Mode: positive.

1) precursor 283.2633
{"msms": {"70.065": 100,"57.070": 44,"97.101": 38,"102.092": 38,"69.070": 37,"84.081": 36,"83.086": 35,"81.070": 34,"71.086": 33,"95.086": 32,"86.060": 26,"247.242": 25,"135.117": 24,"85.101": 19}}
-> Neutral losses: 2 H2O to 247.242. By mass alone: 97.101 C7H13+, 95.086 C7H11+, 85.101 C6H13+, 83.086 C6H11+, 81.070 C6H9+, 71.086 C5H11+, 70.065 C4H8N+, 69.070 C5H9+, 57.070 C4H9+. RT = 624 s

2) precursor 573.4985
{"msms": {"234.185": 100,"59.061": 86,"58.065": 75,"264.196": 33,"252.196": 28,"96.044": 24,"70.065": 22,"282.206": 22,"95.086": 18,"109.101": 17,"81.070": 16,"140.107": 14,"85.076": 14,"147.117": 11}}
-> Candidate ion formulas, none certain: C36H65N2O3+ (100% of fragment height). By mass alone: 147.117 C11H15+, 140.107 C8H14NO+, 109.101 C8H13+, 96.044 C5H6NO+, 95.086 C7H11+, 85.076 C4H9N2+, 81.070 C6H9+, 70.065 C4H8N+, 59.061 C2H7N2+, 58.065 C3H8N+. RT = 625 s

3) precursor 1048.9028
{"msms": {"234.185": [100, "C15H24NO+"],"252.196": [32, "C15H26NO2+"],"516.441": [25, "C33H58NO3+"],"96.044": [19, "C5H6NO+"],"734.441": 13,"109.101": [11, "C8H13+"],"147.117": [11, "C11H15+"],"95.086": [10, "C7H11+"],"137.133": [8, "C10H17+"],"81.070": [7, "C6H9+"],"235.189": 6,"165.128": [5, "C11H17O+"],"517.440": 4,"297.222": 4}}
-> Ion formula probably C66H118N3O6+. Another ion of the same compound would help confirm this. Confidence 0.59. RT = 626 s

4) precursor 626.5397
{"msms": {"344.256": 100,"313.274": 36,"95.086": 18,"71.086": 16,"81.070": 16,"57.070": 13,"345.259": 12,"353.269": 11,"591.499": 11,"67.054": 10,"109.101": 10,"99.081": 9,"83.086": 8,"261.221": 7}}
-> By mass alone: 109.101 C8H13+, 99.081 C6H11O+, 95.086 C7H11+, 83.086 C6H11+, 81.070 C6H9+, 71.086 C5H11+, 67.054 C5H7+, 57.070 C4H9+. RT = 634 s

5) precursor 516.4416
{"msms": {"234.185": [100, "C15H24NO+"],"96.044": [51, "C5H6NO+"],"252.196": [30, "C15H26NO2+"],"70.065": [30, "C4H8N+"],"109.101": [18, "C8H13+"],"95.086": [16, "C7H11+"],"81.070": [16, "C6H9+"],"147.117": [12, "C11H15+"],"137.133": [10, "C10H17+"],"68.050": [10, "C4H6N+"],"236.201": [9, "C15H26NO+"],"235.189": 8,"107.086": [7, "C8H11+"],"165.128": [7, "C11H17O+"]}}
-> Ion formula probably C33H58NO3+. Confidence 0.86. RT = 635 s

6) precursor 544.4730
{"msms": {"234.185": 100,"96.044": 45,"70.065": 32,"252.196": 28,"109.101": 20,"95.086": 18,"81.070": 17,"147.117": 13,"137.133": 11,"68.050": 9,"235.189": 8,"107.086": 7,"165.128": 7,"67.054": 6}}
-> Candidate ion formulas, none certain: C35H62NO3+ (96% of fragment height). The first would be C35H61NO3 as [M+H]+. Under C35H62NO3+: fragments: 252.196 C15H26NO2+, 234.185 C15H24NO+, 165.128 C11H17O+, 147.117 C11H15+, 137.133 C10H17+, 109.101 C8H13+, 107.086 C8H11+, 96.044 C5H6NO+, 95.086 C7H11+, 81.070 C6H9+, 70.065 C4H8N+, 68.050 C4H6N+, 67.054 C5H7+. RT = 657 s

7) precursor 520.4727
{"msms": {"236.201": [100, "C15H26NO+"],"96.044": [28, "C5H6NO+"],"254.212": [18, "C15H28NO2+"],"70.065": [8, "C4H8N+"],"237.204": 8,"167.143": [6, "C11H19O+"],"83.086": [5, "C6H11+"],"69.070": 4,"97.101": 3,"180.175": 3,"68.050": 2,"152.107": 2,"149.133": 2,"255.214": 2}}
-> Ion formula probably C33H62NO3+. Confidence 0.79. RT = 685 s

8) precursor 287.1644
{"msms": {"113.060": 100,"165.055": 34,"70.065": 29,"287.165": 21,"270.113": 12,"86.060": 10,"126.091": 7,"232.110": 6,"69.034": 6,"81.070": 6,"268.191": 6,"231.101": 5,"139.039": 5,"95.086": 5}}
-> By mass alone: 139.039 C7H7O3+, 126.091 C7H12NO+, 113.060 C6H9O2+, 86.060 C4H8NO+, 81.070 C6H9+, 70.065 C4H8N+, 69.034 C4H5O+. RT = 702 s

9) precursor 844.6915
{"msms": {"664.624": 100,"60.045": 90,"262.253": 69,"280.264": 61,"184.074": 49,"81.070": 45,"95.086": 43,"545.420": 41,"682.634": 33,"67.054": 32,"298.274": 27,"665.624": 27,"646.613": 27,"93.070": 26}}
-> By mass alone: 95.086 C7H11+, 93.070 C7H9+, 81.070 C6H9+, 67.054 C5H7+, 60.045 C2H6NO+. RT = 720 s

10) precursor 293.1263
{"msms": {"293.126": [100, "precursor"],"236.056": [24, "C12H9N2NaO2+•"],"126.092": [19, "C7H12NO+ loss of C9H6NNaO"],"252.196": 15,"257.081": 11,"275.092": 3,"229.086": 2,"237.060": 2,"253.200": 1,"81.070": [1, "C6H9+"],"140.035": 1,"95.086": [1, "C7H11+ loss of C9H7N2NaO2"],"275.200": 1,"258.084": 1}}
-> Ion formula probably C16H18N2NaO2+. Confidence 0.61. RT = 723 s.
Structure candidates for C16H18N2O2 [M+Na]+, most likely first: Quinolactacin A, CCC(C)C1N=C(O)c2c1n(C)c1ccccc1c2=O, p=0.43; not listed, p=0.57

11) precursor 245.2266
{"msms": {"245.227": [100, "precursor"],"176.972": 60,"194.983": 28,"204.967": 24,"133.101": [24, "C10H13+ loss of C8H16"],"161.133": [22, "C12H17+ loss of C6H12"],"147.117": [19, "C11H15+ loss of C7H14"],"95.086": [17, "C7H11+ loss of C11H18"],"128.951": 16,"119.086": [15, "C9H11+ loss of C9H18"],"81.070": [15, "C6H9+ loss of C12H20"],"121.101": [15, "C9H13+ loss of C9H16"],"175.148": [13, "C13H19+ loss of C5H10"],"135.117": [11, "C10H15+ loss of C8H14"]}}
-> Composition C18H29+; not identified further. Confidence 1.00. RT = 749 s.
Structure candidates for C18H30O [M+H-H2O]+, most likely first: octadeca-7,9,12,15-tetraen-6-ol, CCC=CCC=CCC=CC=CC(O)CCCCC, p=0.09; octadeca-4,6,9,12-tetraen-3-ol, CCCCCC=CCC=CCC=CC=CC(O)CC, p=0.04; not listed, p=0.87

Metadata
Source given for the study: Alternaria
Mass spectrometer: Q Exactive
Study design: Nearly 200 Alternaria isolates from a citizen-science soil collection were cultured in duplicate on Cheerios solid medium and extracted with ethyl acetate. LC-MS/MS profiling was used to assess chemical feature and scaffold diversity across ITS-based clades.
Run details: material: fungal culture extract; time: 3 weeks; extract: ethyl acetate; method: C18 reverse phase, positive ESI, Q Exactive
Project: Chemical and Genetic Fungal Diversity
